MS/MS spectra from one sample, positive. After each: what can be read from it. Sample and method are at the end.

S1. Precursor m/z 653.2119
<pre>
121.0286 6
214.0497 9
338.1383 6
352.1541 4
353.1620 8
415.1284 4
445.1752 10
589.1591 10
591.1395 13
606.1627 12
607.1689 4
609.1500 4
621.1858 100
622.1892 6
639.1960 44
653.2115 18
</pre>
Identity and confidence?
Losses from the precursor: CH4O to 621.1858. Ranked ion formulas (unconfirmed): C36H33N2O10+ 0.09. Collision energy 27.5.

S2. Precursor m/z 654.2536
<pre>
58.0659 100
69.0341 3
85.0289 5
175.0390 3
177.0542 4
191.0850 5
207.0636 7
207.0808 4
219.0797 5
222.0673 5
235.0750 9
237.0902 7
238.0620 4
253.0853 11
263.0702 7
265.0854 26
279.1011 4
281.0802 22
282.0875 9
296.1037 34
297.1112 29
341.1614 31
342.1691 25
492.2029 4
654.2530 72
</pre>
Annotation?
Small ions: 85.0289 C4H5O2+, 58.0659 C3H8N+. Collision energy 27.5.

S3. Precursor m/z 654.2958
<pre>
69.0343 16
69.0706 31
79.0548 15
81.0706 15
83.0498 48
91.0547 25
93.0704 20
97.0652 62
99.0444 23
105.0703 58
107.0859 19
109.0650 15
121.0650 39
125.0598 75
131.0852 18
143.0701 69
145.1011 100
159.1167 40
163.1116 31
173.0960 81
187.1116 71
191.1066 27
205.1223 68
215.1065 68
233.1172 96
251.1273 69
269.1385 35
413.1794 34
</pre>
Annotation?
Ranked ion formulas (unconfirmed): C28H48NO16+ 0.88. Top candidate: [M+NH4]+ of C28H44O16. Under C28H48NO16+: assigned ions: 413.1794 C20H29O9+, 269.1385 C14H21O5+, 251.1273 C14H19O4+, 233.1172 C14H17O3+, 215.1065 C14H15O2+, 205.1223 C13H17O2+, 191.1066 C12H15O2+, 187.1116 C13H15O+, 173.0960 C12H13O+, 163.1116 C11H15O+, 159.1167 C12H15+, 145.1011 C11H13+, 143.0701 C7H11O3+, 131.0852 C10H11+, 125.0598 C7H9O2+, 121.0650 C8H9O+, 109.0650 C7H9O+, 107.0859 C8H11+, 105.0703 C8H9+, 99.0444 C5H7O2+, 97.0652 C6H9O+, 93.0704 C7H9+, 91.0547 C7H7+, 83.0498 C5H7O+, 81.0706 C6H9+, 79.0548 C6H7+, 69.0706 C5H9+, 69.0343 C4H5O+. Collision energy 27.5.

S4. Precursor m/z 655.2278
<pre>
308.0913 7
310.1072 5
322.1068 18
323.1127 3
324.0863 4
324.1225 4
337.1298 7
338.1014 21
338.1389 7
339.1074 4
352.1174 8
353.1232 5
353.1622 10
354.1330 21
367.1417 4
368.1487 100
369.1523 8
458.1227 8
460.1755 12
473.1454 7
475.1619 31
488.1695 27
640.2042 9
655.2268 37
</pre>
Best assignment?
Ranked ion formulas (unconfirmed): C36H35N2O10+ 0.18. Collision energy 27.5.

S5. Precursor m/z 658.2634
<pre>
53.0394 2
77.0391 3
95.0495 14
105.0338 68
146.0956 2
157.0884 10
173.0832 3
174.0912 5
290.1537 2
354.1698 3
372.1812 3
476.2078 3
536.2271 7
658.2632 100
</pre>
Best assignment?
C37H40NO10+; most likely C37H39NO10 as [M+H]+. No structure assigned. (p = 0.85). Collision energy 27.5.
Peak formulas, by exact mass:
  658.2632 = precursor
  536.2271 = C30H34NO8+
  476.2078 = C28H30NO6+
  372.1812 = C21H26NO5+
  354.1698 = C21H24NO4+
  174.0912 = C11H12NO+
  157.0884 = C11H11N+•
  105.0338 = C7H5O+
  95.0495 = C6H7O+
  77.0391 = C6H5+

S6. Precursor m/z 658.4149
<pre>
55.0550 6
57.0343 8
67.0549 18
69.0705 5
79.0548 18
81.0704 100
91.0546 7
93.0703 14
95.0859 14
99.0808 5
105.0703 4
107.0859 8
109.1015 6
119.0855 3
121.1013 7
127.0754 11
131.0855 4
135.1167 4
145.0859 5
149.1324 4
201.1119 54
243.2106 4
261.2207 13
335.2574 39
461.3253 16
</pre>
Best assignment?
C34H60NO11+; most likely C34H56O11 as [M+NH4]+. No structure assigned. (p = 0.87). Collision energy 27.5.
Peak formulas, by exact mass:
  461.3253 = C28H45O5+
  335.2574 = C21H35O3+
  261.2207 = C18H29O+
  201.1119 = C10H17O4+
  149.1324 = C11H17+
  145.0859 = C7H13O3+
  127.0754 = C7H11O2+
  121.1013 = C9H13+
  109.1015 = C8H13+
  107.0859 = C8H11+
  105.0703 = C8H9+
  99.0808 = C6H11O+
  95.0859 = C7H11+
  93.0703 = C7H9+
  91.0546 = C7H7+
  81.0704 = C6H9+
  79.0548 = C6H7+
  69.0705 = C5H9+
  67.0549 = C5H7+
  57.0343 = C3H5O+
  55.0550 = C4H7+

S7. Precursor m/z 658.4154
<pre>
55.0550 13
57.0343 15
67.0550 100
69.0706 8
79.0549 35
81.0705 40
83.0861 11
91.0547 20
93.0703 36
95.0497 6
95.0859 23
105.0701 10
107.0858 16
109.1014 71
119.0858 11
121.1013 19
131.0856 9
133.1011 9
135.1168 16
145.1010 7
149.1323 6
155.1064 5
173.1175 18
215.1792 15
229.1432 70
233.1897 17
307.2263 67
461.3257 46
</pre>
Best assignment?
C34H60NO11+; most likely C34H56O11 as [M+NH4]+. No structure assigned. (p = 0.84). Collision energy 27.5.
Peak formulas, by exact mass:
  461.3257 = C28H45O5+
  307.2263 = C19H31O3+
  233.1897 = C16H25O+
  229.1432 = C12H21O4+
  215.1792 = C16H23+
  173.1175 = C9H17O3+
  155.1064 = C9H15O2+
  149.1323 = C11H17+
  145.1010 = C11H13+
  135.1168 = C10H15+
  133.1011 = C10H13+
  131.0856 = C10H11+
  121.1013 = C9H13+
  119.0858 = C9H11+
  109.1014 = C8H13+
  107.0858 = C8H11+
  105.0701 = C8H9+
  95.0859 = C7H11+
  95.0497 = C6H7O+
  93.0703 = C7H9+
  91.0547 = C7H7+
  83.0861 = C6H11+
  81.0705 = C6H9+
  79.0549 = C6H7+
  69.0706 = C5H9+
  67.0550 = C5H7+
  57.0343 = C3H5O+
  55.0550 = C4H7+

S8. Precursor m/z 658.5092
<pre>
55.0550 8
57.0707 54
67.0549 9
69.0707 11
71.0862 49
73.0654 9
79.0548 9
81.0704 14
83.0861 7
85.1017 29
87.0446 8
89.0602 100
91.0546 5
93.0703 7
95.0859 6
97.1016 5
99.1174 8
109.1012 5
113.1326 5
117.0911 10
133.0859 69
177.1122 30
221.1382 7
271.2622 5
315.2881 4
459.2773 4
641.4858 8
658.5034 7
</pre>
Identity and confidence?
Tentatively C13-Alcohol-10-ethoxylate, CCCCCCCCCCCCCOCCOCCOCCOCCOCCOCCOCCOCCOCCOCCO or a related isomer (C33H68O11, [M+NH4]+). Likely class: Organooxygen compounds. (p = 0.52). Collision energy 27.5.
Ranked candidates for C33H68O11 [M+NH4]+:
  C13-Alcohol-10-ethoxylate, CCCCCCCCCCCCCOCCOCCOCCOCCOCCOCCOCCOCCOCCOCCO (0.38)
  CC(C)CCCCCCCCCCOCCOCCOCCOCCOCCOCCOCCOCCOCCOCCO (0.04)
  other (0.58)
Peak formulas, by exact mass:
  658.5034 = precursor
  641.4858 = C33H69O11+
  271.2622 = C17H35O2+
  221.1382 = C10H21O5+
  177.1122 = C8H17O4+
  133.0859 = C6H13O3+
  117.0911 = C6H13O2+
  113.1326 = C8H17+
  109.1012 = C8H13+
  99.1174 = C7H15+
  97.1016 = C7H13+
  95.0859 = C7H11+
  93.0703 = C7H9+
  91.0546 = C7H7+
  89.0602 = C4H9O2+
  87.0446 = C4H7O2+
  85.1017 = C6H13+
  83.0861 = C6H11+
  81.0704 = C6H9+
  79.0548 = C6H7+
  73.0654 = C4H9O+
  71.0862 = C5H11+
  69.0707 = C5H9+
  67.0549 = C5H7+
  57.0707 = C4H9+
  55.0550 = C4H7+

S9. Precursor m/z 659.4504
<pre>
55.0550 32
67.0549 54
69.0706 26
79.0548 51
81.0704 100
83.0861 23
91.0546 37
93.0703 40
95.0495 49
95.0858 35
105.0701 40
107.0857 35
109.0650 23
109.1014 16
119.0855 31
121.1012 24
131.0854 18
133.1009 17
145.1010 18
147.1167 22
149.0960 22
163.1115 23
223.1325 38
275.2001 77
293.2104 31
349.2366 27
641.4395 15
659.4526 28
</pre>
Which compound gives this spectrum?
Best ion formula, uncertain: C39H63O8+. (p = 0.59). Collision energy 27.5.
Peak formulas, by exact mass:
  659.4526 = precursor
  641.4395 = C39H61O7+
  349.2366 = C21H33O4+
  293.2104 = C18H29O3+
  275.2001 = C18H27O2+
  223.1325 = C13H19O3+
  163.1115 = C11H15O+
  149.0960 = C10H13O+
  147.1167 = C11H15+
  145.1010 = C11H13+
  133.1009 = C10H13+
  131.0854 = C10H11+
  121.1012 = C9H13+
  119.0855 = C9H11+
  109.1014 = C8H13+
  109.0650 = C7H9O+
  107.0857 = C8H11+
  105.0701 = C8H9+
  95.0858 = C7H11+
  95.0495 = C6H7O+
  93.0703 = C7H9+
  91.0546 = C7H7+
  83.0861 = C6H11+
  81.0704 = C6H9+
  79.0548 = C6H7+
  69.0706 = C5H9+
  67.0549 = C5H7+
  55.0550 = C4H7+

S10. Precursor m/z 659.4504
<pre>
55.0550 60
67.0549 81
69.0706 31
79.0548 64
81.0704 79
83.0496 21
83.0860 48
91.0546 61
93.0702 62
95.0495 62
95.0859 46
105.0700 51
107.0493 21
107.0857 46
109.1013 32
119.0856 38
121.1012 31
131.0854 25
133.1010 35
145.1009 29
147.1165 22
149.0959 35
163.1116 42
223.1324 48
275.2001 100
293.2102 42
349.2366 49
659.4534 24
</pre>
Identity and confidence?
Best ion formula, uncertain: C39H63O8+. (p = 0.59). Collision energy 27.5.
Peak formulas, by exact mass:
  659.4534 = precursor
  349.2366 = C21H33O4+
  293.2102 = C18H29O3+
  275.2001 = C18H27O2+
  223.1324 = C13H19O3+
  163.1116 = C11H15O+
  149.0959 = C10H13O+
  147.1165 = C11H15+
  145.1009 = C11H13+
  133.1010 = C10H13+
  131.0854 = C10H11+
  121.1012 = C9H13+
  119.0856 = C9H11+
  109.1013 = C8H13+
  107.0857 = C8H11+
  107.0493 = C7H7O+
  105.0700 = C8H9+
  95.0859 = C7H11+
  95.0495 = C6H7O+
  93.0702 = C7H9+
  91.0546 = C7H7+
  83.0860 = C6H11+
  83.0496 = C5H7O+
  81.0704 = C6H9+
  79.0548 = C6H7+
  69.0706 = C5H9+
  67.0549 = C5H7+
  55.0550 = C4H7+

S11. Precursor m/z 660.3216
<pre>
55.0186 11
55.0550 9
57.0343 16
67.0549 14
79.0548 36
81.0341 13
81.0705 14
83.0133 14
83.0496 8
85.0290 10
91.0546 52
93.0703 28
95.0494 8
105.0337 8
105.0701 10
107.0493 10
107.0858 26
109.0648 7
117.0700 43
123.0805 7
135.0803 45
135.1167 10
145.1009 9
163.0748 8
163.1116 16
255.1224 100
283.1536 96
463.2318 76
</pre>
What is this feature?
C31H50NO14+; most likely C31H46O14 as [M+NH4]+. No structure assigned. (p = 0.78). Collision energy 27.5.
Peak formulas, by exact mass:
  463.2318 = C25H35O8+
  283.1536 = C15H23O5+
  255.1224 = C13H19O5+
  163.1116 = C11H15O+
  163.0748 = C10H11O2+
  145.1009 = C11H13+
  135.1167 = C10H15+
  135.0803 = C9H11O+
  123.0805 = C8H11O+
  117.0700 = C9H9+
  109.0648 = C7H9O+
  107.0858 = C8H11+
  107.0493 = C7H7O+
  105.0701 = C8H9+
  105.0337 = C7H5O+
  95.0494 = C6H7O+
  93.0703 = C7H9+
  91.0546 = C7H7+
  85.0290 = C4H5O2+
  83.0496 = C5H7O+
  83.0133 = C4H3O2+
  81.0705 = C6H9+
  81.0341 = C5H5O+
  79.0548 = C6H7+
  67.0549 = C5H7+
  57.0343 = C3H5O+
  55.0550 = C4H7+
  55.0186 = C3H3O+

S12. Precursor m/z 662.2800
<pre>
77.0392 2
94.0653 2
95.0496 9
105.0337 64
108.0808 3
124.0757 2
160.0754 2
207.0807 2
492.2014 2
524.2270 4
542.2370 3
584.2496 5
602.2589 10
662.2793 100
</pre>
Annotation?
C33H44NO13+; most likely C33H43NO13 as [M+H]+. No structure assigned. (p = 0.82). Collision energy 27.5.
Peak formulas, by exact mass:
  662.2793 = precursor
  602.2589 = C31H40NO11+
  584.2496 = C31H38NO10+
  524.2270 = C29H34NO8+
  108.0808 = C7H10N+
  105.0337 = C7H5O+
  95.0496 = C6H7O+

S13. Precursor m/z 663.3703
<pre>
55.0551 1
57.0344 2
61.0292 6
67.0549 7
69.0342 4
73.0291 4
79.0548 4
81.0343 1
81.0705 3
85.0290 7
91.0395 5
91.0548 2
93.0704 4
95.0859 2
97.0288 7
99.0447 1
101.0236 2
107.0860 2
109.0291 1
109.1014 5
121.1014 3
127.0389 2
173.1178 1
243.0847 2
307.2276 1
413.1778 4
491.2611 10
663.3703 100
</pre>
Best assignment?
Best ion formula, uncertain: C34H56NaO11+. (p = 0.56). Collision energy 27.5.
Peak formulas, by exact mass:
  663.3703 = precursor
  491.2611 = C25H40NaO8+
  413.1778 = C18H30NaO9+
  307.2276 = C19H31O3+
  243.0847 = C9H16NaO6+
  173.1178 = C9H17O3+
  127.0389 = C6H7O3+
  121.1014 = C9H13+
  109.1014 = C8H13+
  109.0291 = C6H5O2+
  107.0860 = C8H11+
  101.0236 = C4H5O3+
  99.0447 = C5H7O2+
  97.0288 = C5H5O2+
  95.0859 = C7H11+
  93.0704 = C7H9+
  91.0548 = C7H7+
  91.0395 = C3H7O3+
  85.0290 = C4H5O2+
  81.0705 = C6H9+
  81.0343 = C5H5O+
  79.0548 = C6H7+
  73.0291 = C3H5O2+
  69.0342 = C4H5O+
  67.0549 = C5H7+
  61.0292 = C2H5O2+
  57.0344 = C3H5O+
  55.0551 = C4H7+

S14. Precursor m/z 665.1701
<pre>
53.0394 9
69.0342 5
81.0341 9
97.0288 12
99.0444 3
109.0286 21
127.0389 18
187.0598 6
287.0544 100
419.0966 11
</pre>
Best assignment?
Tentatively CC(=O)OCC1OC(OCC2OC(Oc3c(-c4ccc(O)cc4)oc4cc(O)cc(O)c4c3=O)C(O)C(O)C2O)C(OC(C)=O)C1O or a related isomer (C30H32O17, [M+H]+). Likely class: Flavonoids. (p = 0.52). Collision energy 27.5.
Peak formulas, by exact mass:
  419.0966 = C20H19O10+
  287.0544 = C15H11O6+
  187.0598 = C8H11O5+
  127.0389 = C6H7O3+
  109.0286 = C6H5O2+
  97.0288 = C5H5O2+
  81.0341 = C5H5O+
  69.0342 = C4H5O+
  53.0394 = C4H5+

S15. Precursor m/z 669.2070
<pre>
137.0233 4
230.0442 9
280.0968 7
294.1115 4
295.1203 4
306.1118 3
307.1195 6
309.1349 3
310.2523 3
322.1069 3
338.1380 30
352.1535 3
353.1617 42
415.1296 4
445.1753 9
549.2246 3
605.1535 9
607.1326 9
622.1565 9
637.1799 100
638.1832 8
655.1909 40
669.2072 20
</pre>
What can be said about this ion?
Losses from the precursor: CH4O to 637.1799. Ranked ion formulas (unconfirmed): C36H33N2O11+ 0.18. Collision energy 27.5.

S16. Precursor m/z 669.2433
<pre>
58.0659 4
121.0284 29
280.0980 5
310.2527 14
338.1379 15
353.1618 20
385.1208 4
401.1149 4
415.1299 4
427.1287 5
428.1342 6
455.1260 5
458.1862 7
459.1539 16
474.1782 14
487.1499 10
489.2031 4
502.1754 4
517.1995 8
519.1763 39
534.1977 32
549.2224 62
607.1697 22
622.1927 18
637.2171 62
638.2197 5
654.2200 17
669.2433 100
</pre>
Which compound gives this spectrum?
Losses from the precursor: CH4O to 637.2171. Small ions: 58.0659 C3H8N+. Ranked ion formulas (unconfirmed): C37H37N2O10+ 0.12. Collision energy 27.5.

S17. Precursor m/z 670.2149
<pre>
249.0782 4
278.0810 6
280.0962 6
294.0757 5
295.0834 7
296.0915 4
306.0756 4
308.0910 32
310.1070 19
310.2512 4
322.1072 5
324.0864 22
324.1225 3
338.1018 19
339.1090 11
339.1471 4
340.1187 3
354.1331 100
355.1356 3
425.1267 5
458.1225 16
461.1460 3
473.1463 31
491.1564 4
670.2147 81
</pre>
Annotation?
Ranked ion formulas (unconfirmed): C33H36NO14+ 0.12. Collision energy 27.5.

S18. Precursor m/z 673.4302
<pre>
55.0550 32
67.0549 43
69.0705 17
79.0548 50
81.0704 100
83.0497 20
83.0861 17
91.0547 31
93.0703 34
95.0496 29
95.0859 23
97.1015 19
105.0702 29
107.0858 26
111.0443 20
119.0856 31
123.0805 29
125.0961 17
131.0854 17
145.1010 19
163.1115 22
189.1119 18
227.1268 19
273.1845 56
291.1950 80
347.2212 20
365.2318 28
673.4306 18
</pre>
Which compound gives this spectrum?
Best ion formula, uncertain: C39H61O9+. (p = 0.81). Collision energy 27.5.
Peak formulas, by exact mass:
  673.4306 = precursor
  365.2318 = C21H33O5+
  347.2212 = C21H31O4+
  291.1950 = C18H27O3+
  273.1845 = C18H25O2+
  189.1119 = C9H17O4+
  163.1115 = C11H15O+
  145.1010 = C11H13+
  131.0854 = C10H11+
  125.0961 = C8H13O+
  123.0805 = C8H11O+
  119.0856 = C9H11+
  111.0443 = C6H7O2+
  107.0858 = C8H11+
  105.0702 = C8H9+
  97.1015 = C7H13+
  95.0859 = C7H11+
  95.0496 = C6H7O+
  93.0703 = C7H9+
  91.0547 = C7H7+
  83.0861 = C6H11+
  83.0497 = C5H7O+
  81.0704 = C6H9+
  79.0548 = C6H7+
  69.0705 = C5H9+
  67.0549 = C5H7+
  55.0550 = C4H7+

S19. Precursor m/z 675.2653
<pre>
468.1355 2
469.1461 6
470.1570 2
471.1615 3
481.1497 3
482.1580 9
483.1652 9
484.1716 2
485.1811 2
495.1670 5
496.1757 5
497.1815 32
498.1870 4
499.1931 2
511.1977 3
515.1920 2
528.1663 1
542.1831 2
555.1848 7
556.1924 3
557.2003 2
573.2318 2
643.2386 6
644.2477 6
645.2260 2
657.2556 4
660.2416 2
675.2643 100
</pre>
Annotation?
Losses from the precursor: H2O to 657.2556, CH4O to 643.2386. Ranked ion formulas (unconfirmed): C35H39N4O10+ 0.18. Collision energy 27.5.

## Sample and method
Source given for the study: Aconitum carmichaelii
Acquired on: Q Exactive
Title: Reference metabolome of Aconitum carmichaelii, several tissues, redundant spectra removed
